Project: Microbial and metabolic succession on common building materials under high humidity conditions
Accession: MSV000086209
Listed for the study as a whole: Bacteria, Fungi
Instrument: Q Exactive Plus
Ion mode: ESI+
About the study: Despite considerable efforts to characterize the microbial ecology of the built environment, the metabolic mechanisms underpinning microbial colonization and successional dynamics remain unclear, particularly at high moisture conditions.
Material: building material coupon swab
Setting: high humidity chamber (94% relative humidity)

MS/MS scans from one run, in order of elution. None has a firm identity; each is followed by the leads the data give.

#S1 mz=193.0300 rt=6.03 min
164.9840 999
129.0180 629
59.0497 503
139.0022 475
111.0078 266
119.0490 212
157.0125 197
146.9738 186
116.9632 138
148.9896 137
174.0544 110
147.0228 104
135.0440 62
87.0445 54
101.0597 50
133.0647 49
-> Small ions: 87.0445 C4H7O2+, 59.0497 C3H7O+. No confident formula. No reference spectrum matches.

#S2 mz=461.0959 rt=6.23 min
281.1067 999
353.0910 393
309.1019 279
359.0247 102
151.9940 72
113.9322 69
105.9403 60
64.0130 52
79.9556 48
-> Tentative formulas, best first: C16H21N4O10S+ 0.27. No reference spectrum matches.

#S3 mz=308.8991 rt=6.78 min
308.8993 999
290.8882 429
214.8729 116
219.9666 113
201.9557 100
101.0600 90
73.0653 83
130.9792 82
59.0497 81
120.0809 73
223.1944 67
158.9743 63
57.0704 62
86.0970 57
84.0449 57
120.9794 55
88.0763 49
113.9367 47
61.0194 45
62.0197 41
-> Small ions: 101.0600 C5H9O2+, 88.0763 C4H10NO+, 86.0970 C5H12N+, 84.0449 C4H6NO+, 73.0653 C4H9O+, 59.0497 C3H7O+, 57.0704 C4H9+. No confident formula. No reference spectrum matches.

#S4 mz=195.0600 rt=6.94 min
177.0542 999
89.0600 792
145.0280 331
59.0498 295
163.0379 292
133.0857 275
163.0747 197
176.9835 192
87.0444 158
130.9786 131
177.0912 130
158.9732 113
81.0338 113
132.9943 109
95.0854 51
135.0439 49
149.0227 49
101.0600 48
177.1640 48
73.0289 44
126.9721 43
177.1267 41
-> Small ions: 95.0854 C7H11+, 81.0338 C5H5O+. No confident formula. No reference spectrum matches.

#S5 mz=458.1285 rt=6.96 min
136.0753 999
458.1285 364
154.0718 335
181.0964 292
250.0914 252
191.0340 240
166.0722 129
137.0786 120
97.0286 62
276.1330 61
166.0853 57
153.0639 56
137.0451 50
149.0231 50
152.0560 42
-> Small ions: 166.0722 C6H8N5O+, 97.0286 C5H5O2+. Tentative formulas, best first: C20H20N5O8+ 0.17. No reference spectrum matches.

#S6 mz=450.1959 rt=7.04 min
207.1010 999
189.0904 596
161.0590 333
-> Ion formula probably C19H32NO11+.
Annotated peaks: 207.1010 = C12H15O3+; 189.0904 = C12H13O2+; 161.0590 = C10H9O2+

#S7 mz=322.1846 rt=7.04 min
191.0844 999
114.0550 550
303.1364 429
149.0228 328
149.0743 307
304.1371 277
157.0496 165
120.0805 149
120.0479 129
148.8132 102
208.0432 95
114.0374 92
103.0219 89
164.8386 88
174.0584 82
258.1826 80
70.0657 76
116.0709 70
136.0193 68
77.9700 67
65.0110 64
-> Small ions: 120.0805 C8H10N+, 116.0709 C5H10NO2+, 114.0550 C5H8NO2+, 70.0657 C4H8N+. No confident formula. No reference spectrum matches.

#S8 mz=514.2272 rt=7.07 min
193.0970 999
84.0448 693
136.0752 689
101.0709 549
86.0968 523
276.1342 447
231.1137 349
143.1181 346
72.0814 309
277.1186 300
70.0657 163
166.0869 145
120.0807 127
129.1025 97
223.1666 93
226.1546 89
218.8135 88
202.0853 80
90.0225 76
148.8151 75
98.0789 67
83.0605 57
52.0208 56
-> Ion formula probably C25H32N5O7+.
Annotated peaks: 277.1186 = C14H17N2O4+; 276.1342 = C14H18N3O3+; 226.1546 = C11H20N3O2+; 202.0853 = C12H12NO2+; 193.0970 = C10H13N2O2+; 166.0869 = C9H12NO2+; 143.1181 = C7H15N2O+; 136.0752 = C8H10NO+; 129.1025 = C6H13N2O+; 120.0807 = C8H10N+; 101.0709 = C4H9N2O+; 86.0968 = C5H12N+; 84.0448 = C4H6NO+; 83.0605 = C4H7N2+; 72.0814 = C4H10N+; 70.0657 = C4H8N+

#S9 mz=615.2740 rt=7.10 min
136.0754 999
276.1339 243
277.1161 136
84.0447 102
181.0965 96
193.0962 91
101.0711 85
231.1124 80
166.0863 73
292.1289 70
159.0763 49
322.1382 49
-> Small ions: 136.0754 C8H10NO+, 101.0711 C4H9N2O+, 84.0447 C4H6NO+. No confident formula. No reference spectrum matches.

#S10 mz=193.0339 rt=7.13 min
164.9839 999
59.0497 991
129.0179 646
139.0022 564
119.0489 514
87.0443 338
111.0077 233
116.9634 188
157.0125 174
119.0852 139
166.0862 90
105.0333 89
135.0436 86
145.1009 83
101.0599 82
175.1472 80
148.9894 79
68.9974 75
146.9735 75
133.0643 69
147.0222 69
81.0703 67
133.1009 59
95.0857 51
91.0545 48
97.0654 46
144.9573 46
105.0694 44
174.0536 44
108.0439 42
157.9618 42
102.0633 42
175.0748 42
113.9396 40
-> Tentatively Citric acid, O=C(O)CC(O)(CC(=O)O)C(=O)O (C6H8O7, [M+H]+). Class: Carboxylic acids and derivatives.
Ranked candidates for C6H8O7 [M+H]+: Citric acid, O=C(O)CC(O)(CC(=O)O)C(=O)O (69%); 2-(dioxiran-3-ylmethyl)-2-hydroxybutanedioic acid, O=C(O)CC(O)(CC1OO1)C(=O)O (8%); 2-[(3R)-3,5,5-trihydroxy-2-oxooxolan-3-yl]acetic acid, O=C(O)CC1(O)CC(O)(O)OC1=O (7%); 2-(1-hydroperoxyethenyl)-2-hydroxybutanedioic acid, C=C(OO)C(O)(CC(=O)O)C(=O)O (4%); none of these (12%)
Annotated peaks: 157.0125 = C6H5O5+ (loss of 2 H2O); 129.0179 = C5H5O4+ (loss of CH2O2 + H2O); 111.0077 = C5H3O3+ (loss of CH6O4); 87.0443 = C4H7O2+; 68.9974 = C3HO2+; 59.0497 = C3H7O+

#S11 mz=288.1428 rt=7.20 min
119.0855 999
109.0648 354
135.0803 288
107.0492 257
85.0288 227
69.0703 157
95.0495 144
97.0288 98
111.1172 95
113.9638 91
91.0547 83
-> Ion formula probably C13H22NO6+.
Annotated peaks: 135.0803 = C9H11O+; 119.0855 = C9H11+; 111.1172 = C8H15+; 109.0648 = C7H9O+; 107.0492 = C7H7O+; 97.0288 = C5H5O2+; 95.0495 = C6H7O+; 91.0547 = C7H7+; 85.0288 = C4H5O2+; 69.0703 = C5H9+

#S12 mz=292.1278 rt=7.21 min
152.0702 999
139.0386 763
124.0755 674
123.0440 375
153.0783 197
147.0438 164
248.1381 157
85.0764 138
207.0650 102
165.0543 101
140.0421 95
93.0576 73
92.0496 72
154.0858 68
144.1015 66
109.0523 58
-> Ion formula probably C14H18N3O4+.
Annotated peaks: 248.1381 = C13H18N3O2+ (loss of CO2); 207.0650 = C11H11O4+ (loss of C3H7N3); 165.0543 = C9H9O3+; 154.0858 = C8H12NO2+; 153.0783 = C8H11NO2+•; 152.0702 = C8H10NO2+; 147.0438 = C9H7O2+; 144.1015 = C7H14NO2+; 139.0386 = C7H7O3+; 124.0755 = C7H10NO+; 123.0440 = C7H7O2+; 92.0496 = C6H6N+; 85.0764 = C4H9N2+

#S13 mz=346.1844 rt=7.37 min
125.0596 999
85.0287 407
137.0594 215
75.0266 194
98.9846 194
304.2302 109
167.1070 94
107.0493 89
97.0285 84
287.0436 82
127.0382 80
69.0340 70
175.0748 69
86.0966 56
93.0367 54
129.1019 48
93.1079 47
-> Ion formula probably C16H28NO7+.
Annotated peaks: 175.0748 = C11H11O2+; 167.1070 = C10H15O2+; 137.0594 = C8H9O2+; 127.0382 = C6H7O3+; 125.0596 = C7H9O2+; 107.0493 = C7H7O+; 97.0285 = C5H5O2+; 85.0287 = C4H5O2+; 69.0340 = C4H5O+

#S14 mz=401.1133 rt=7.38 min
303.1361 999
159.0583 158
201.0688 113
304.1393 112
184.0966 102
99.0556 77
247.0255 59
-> Tentatively S-acetylphosphopantotheine, CC(=O)SCCNC(=O)CCNC(=O)C(O)C(C)(C)COP(=O)(O)O (C13H25N2O8PS, [M+H]+). Class: Carboxylic acids and derivatives.
Ranked candidates for C13H25N2O8PS [M+H]+: S-acetylphosphopantotheine, CC(=O)SCCNC(=O)CCNC(=O)C(O)C(C)(C)COP(=O)(O)O (67%); none of these (33%)
Annotated peaks: 303.1361 = C13H23N2O4S+ (loss of H3PO4); 201.0688 = C8H13N2O2S+; 184.0966 = C9H14NO3+; 159.0583 = C6H11N2OS+; 99.0556 = C4H7N2O+

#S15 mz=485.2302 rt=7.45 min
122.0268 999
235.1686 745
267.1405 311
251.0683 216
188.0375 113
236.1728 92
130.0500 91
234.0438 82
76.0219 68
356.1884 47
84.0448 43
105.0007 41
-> Small ions: 130.0500 C5H8NO3+. Tentative formulas, best first: C23H37N2O7S+ 0.46. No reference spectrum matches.

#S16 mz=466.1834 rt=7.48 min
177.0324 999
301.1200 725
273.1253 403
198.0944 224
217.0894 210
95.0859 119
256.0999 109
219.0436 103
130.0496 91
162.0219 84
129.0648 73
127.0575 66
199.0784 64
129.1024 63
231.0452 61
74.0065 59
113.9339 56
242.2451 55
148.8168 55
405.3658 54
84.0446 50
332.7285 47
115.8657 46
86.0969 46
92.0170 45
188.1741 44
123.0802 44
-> Small ions: 130.0496 C5H8NO3+, 129.1024 C6H13N2O+, 95.0859 C7H11+, 84.0446 C4H6NO+. No confident formula. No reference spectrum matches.
